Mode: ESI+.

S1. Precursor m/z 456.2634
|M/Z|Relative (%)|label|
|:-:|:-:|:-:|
|69.0702|100|C5H9+|
|414.2698|84||
|415.2722|32||
|111.1169|26|C8H15+|
|71.0858|21|C5H11+|
|89.0598|15|C4H9O2+|
|198.9909|14|C4H7O7S+|
|149.0963|14|C10H13O+|
|57.0704|13|C4H9+|
|81.0700|12|C6H9+|
|95.0856|12|C7H11+|
|133.0863|12|C6H13O3+|
|180.9805|12|C4H5O6S+|
|55.0547|10|C4H7+|
|165.0912|10|C10H13O2+|
|109.1014|9|C8H13+|
|133.1016|8|C10H13+|
|87.0441|8|C4H7O2+|
|91.8921|8||
|107.0856|8|C8H11+|
|413.2656|7||
|121.1012|7|C9H13+|
|97.1012|7|C7H13+|
|137.0963|7|C9H13O+|
|175.1125|6|C12H15O+|
|97.0648|6|C6H9O+|
|189.1273|6|C13H17O+|
|125.0963|6|C8H13O+|
Call: Likely formula C20H38O8S ([M+NH4]+, ion C20H42NO8S+). Class: Fatty Acyls. A better scan would help confirm this. Estimated probability 0.90. Elutes at 4.7 min.

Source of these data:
Organism: Homo sapiens
Instrument: Q Exactive
Study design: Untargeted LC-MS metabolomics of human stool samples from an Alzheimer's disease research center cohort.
Material: stool
Study: U19 Stanford ADRC Samples
